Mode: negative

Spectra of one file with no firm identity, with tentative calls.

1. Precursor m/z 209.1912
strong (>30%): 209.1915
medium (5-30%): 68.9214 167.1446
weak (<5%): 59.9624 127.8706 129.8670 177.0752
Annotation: Losses from the precursor: C3H6 to 167.1446. Ion C14H25O-, likely [M-H]- of C14H26O; structure open.

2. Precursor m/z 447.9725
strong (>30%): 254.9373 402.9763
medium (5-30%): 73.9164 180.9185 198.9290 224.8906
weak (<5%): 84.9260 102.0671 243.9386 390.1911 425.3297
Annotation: Reads as inorganic or metal-containing ion.

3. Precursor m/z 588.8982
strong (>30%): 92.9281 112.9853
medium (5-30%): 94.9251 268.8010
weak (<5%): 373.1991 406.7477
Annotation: Reads as inorganic or metal-containing ion.
